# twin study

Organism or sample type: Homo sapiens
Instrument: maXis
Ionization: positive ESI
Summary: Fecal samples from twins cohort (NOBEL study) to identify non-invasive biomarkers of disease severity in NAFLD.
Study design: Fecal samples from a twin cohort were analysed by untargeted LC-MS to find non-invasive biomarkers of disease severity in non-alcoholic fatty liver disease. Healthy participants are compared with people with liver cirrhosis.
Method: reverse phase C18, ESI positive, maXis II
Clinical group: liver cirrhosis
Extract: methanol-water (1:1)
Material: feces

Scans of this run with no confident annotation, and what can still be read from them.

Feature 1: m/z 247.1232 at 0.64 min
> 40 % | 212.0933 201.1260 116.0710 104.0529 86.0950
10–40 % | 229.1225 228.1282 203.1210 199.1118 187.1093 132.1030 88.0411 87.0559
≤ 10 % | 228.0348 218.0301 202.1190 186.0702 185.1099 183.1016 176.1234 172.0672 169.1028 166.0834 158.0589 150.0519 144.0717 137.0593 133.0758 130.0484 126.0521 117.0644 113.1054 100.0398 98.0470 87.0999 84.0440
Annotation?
Fragments with one fitting formula: 116.0710 C5H10NO2+, 100.0398 C4H6NO2+, 87.0559 C3H7N2O+, 84.0440 C4H6NO+.

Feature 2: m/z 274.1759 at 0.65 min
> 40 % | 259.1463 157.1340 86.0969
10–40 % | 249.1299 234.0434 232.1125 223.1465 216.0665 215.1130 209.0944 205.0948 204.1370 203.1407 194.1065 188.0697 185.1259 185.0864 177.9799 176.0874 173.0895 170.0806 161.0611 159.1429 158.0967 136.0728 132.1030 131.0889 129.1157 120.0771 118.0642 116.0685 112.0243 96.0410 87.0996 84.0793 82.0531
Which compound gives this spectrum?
Tentative composition C12H24N3O4+. This ion alone may not settle the call.

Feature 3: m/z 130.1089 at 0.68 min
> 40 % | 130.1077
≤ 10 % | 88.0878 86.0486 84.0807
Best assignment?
Tentative composition C4H12N5+.

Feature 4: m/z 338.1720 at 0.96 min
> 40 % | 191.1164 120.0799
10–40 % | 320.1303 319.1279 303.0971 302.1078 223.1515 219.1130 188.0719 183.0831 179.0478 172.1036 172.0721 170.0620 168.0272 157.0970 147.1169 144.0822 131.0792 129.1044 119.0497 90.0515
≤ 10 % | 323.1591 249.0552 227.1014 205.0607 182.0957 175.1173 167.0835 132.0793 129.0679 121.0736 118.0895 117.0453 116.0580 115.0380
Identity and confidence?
Fragments with one fitting formula: 147.1169 C11H15+, 120.0799 C8H10N+, 115.0380 C5H7O3+. Commonly read as 120.0799 (phenylalanine immonium), though other structures fit.

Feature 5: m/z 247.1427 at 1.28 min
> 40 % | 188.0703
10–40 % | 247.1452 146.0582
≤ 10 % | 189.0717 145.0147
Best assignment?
Composition C14H19N2O2+; not identified further. This scan alone may not settle the call.
Assigned peaks: 188.0703: C11H10NO2+ loss of C3H9N; 247.1452: C14H19N2O2+ precursor

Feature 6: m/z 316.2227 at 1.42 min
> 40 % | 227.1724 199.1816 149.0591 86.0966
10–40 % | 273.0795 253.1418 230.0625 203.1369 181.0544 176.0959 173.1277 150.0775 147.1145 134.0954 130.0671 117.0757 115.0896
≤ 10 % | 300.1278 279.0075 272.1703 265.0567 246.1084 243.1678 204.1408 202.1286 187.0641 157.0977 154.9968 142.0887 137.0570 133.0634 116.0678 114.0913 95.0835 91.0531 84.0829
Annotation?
Fragments with one fitting formula: 134.0954 C9H12N+, 114.0913 C6H12NO+, 91.0531 C7H7+, 86.0966 C5H12N+. Commonly read as 86.0966 (leucine or isoleucine immonium), though other structures fit.

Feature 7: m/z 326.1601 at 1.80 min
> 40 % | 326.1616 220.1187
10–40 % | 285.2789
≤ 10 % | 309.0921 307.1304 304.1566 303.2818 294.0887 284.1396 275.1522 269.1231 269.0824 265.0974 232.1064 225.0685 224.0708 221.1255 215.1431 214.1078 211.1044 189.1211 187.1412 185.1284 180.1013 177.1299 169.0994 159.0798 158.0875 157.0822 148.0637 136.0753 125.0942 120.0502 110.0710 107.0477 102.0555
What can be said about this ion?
Fragments with one fitting formula: 102.0555 C4H8NO2+.

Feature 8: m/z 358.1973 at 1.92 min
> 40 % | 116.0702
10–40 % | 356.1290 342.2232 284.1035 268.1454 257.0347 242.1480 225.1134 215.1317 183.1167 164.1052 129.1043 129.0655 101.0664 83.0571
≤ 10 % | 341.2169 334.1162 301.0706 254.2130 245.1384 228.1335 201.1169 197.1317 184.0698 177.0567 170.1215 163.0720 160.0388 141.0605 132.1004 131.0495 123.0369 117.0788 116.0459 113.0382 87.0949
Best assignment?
Tentative composition C16H28N3O6+.
Assigned peaks: 113.0382: C9H5+; 116.0459: C3H6N3O2+; 116.0702: C5H10NO2+; 129.0655: C5H9N2O2+; 131.0495: C9H7O+; 160.0388: C9H6NO2+ loss of C7H22N2O4; 183.1167: C14H15+ loss of C2H13N3O6; 197.1317: C15H17+ loss of CH11N3O6; 225.1134: C15H15NO+•; 228.1335: C10H18N3O3+ loss of C6H10O3; 242.1480: C11H20N3O3+ loss of C5H8O3; 245.1384: C12H21O5+ loss of C4H7N3O
Structure candidates for C16H27N3O6 [M+H]+, most likely first: CC(NC(=O)OC(C)(C)C)C(=O)NC(C)C(=O)N1CCCC1C(=O)O 0.07; Glu-Ile-Pro, CCC(C)C(NC(=O)C(N)CCC(=O)O)C(=O)N1CCCC1C(=O)O 0.04; Glu-Leu-Pro, CC(C)CC(NC(=O)C(N)CCC(=O)O)C(=O)N1CCCC1C(=O)O 0.04; none of these 0.85

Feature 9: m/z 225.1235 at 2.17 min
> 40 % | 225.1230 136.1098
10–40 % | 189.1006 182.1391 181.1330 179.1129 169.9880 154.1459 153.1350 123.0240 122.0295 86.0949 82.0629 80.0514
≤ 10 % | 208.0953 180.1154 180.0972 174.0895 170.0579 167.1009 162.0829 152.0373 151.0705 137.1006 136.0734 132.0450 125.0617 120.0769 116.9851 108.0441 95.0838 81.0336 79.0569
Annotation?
Tentative composition C11H17N2O3+.

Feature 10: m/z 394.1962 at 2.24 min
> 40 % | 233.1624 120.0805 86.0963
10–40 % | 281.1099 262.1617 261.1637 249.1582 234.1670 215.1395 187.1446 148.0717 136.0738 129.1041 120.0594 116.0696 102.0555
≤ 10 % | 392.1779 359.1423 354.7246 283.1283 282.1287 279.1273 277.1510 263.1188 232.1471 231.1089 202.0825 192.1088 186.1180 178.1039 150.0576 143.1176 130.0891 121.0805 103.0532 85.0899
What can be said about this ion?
Likely formula C19H27N3O6 ([M+H]+, ion C19H28N3O6+).
Assigned peaks: 86.0963: C5H12N+; 102.0555: C4H8NO2+; 103.0532: C8H7+; 116.0696: C5H10NO2+; 120.0805: C8H10N+; 143.1176: C7H15N2O+; 148.0717: C4H10N3O3+; 187.1446: C9H19N2O2+; 202.0825: C7H12N3O4+ loss of C12H16O2; 215.1395: C10H19N2O3+ loss of C9H9NO3; 249.1582: C14H21N2O2+ loss of C5H7NO4; 283.1283: C13H19N2O5+ loss of C6H9NO
Structure candidates for C19H27N3O6 [M+H]+, most likely first: Leu-Phe-Asp, CC(C)CC(N)C(=O)NC(Cc1ccccc1)C(=O)NC(CC(=O)O)C(=O)O 0.34; Phe-Leu-Asp, CC(C)CC(NC(=O)C(N)Cc1ccccc1)C(=O)NC(CC(=O)O)C(=O)O 0.10; Leu-Asp-Phe, CC(C)CC(N)C(=O)NC(CC(=O)O)C(=O)NC(Cc1ccccc1)C(=O)O 0.09; Ile-Phe-Asp, CCC(C)C(N)C(=O)NC(Cc1ccccc1)C(=O)NC(CC(=O)O)C(=O)O 0.07; Phe-Ile-Asp, CCC(C)C(NC(=O)C(N)Cc1ccccc1)C(=O)NC(CC(=O)O)C(=O)O 0.03; none of these 0.37

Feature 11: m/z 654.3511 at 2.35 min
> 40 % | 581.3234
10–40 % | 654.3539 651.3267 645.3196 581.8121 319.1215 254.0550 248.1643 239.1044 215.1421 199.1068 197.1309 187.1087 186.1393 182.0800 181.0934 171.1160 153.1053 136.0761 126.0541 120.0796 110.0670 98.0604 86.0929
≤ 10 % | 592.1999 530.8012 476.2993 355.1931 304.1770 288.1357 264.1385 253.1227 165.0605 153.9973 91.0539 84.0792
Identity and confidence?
Fragments with one fitting formula: 171.1160 C13H15+, 136.0761 C8H10NO+, 120.0796 C8H10N+, 98.0604 C5H8NO+, 91.0539 C7H7+. Commonly read as 136.0761 (tyrosine immonium), 120.0796 (phenylalanine immonium), though other structures fit.

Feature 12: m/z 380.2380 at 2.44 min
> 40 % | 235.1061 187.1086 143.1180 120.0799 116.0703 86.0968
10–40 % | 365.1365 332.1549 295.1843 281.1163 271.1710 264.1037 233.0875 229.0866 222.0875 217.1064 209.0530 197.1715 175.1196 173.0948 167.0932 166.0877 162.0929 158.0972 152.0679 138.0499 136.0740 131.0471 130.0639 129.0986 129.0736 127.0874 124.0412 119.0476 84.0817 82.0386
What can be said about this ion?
Fragments with one fitting formula: 143.1180 C7H15N2O+, 130.0639 C9H8N+, 120.0799 C8H10N+, 116.0703 C5H10NO2+, 86.0968 C5H12N+. Commonly read as 130.0639 (indole methylene), 120.0799 (phenylalanine immonium), 86.0968 (leucine or isoleucine immonium), though other structures fit.

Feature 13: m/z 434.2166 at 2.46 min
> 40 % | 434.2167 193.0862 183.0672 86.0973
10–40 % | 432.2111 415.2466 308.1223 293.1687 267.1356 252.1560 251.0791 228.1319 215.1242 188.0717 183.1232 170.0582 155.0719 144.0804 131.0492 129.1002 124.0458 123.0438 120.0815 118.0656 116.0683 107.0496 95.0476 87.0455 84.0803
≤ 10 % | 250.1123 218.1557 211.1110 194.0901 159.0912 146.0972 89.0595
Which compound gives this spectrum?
Fragments with one fitting formula: 159.0912 C10H11N2+, 144.0804 C10H10N+, 123.0438 C7H7O2+, 118.0656 C8H8N+, 107.0496 C7H7O+, 89.0595 C4H9O2+, 84.0803 C5H10N+. Commonly read as 84.0803 (lysine or pipecolate immonium), though other structures fit.

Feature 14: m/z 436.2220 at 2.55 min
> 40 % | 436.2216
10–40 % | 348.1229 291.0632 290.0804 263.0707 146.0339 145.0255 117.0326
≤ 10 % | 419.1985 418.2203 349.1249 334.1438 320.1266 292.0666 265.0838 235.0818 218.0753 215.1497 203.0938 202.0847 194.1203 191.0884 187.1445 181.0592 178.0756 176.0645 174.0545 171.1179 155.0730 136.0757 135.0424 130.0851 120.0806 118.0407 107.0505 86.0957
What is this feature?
Tentative composition C25H30N3O4+.
Assigned peaks: 86.0957: C5H12N+; 117.0326: C8H5O+; 118.0407: C8H6O+•; 120.0806: C8H10N+; 130.0851: C6H12NO2+; 135.0424: C6H5N3O+•; 136.0757: C8H10NO+; 146.0339: C7H4N3O+; 155.0730: C11H9N+•; 174.0545: C10H8NO2+; 181.0592: C8H9N2O3+; 187.1445: C9H19N2O2+; 202.0847: C12H12NO2+; 203.0938: C12H13NO2+•; 263.0707: C17H11O3+ loss of C8H19N3O; 290.0804: C18H12NO3+ loss of C7H18N2O; 291.0632: C18H11O4+ loss of C7H19N3; 320.1266: C20H18NO3+ loss of C5H12N2O; 334.1438: C21H20NO3+ loss of C4H10N2O; 348.1229: C21H18NO4+ loss of C4H12N2; 436.2216: C25H30N3O4+ precursor

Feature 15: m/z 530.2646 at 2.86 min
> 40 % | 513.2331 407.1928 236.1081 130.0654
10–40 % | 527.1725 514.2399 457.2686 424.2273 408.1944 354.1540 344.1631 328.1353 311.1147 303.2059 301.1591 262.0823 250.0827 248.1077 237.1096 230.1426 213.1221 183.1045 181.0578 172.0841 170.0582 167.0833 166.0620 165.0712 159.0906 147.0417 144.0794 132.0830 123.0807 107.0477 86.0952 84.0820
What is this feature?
Fragments with one fitting formula: 159.0906 C10H11N2+, 130.0654 C9H8N+, 123.0807 C8H11O+. Commonly read as 159.0906 (tryptophan immonium), 130.0654 (indole methylene), though other structures fit.

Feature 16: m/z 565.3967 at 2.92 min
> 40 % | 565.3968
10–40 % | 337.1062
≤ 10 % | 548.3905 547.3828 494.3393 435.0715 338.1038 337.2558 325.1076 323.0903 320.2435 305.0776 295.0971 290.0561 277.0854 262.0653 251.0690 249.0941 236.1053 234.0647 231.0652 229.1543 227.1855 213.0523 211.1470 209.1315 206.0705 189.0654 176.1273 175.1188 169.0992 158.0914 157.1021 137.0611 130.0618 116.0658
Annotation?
Fragments with one fitting formula: 158.0914 C6H12N3O2+.
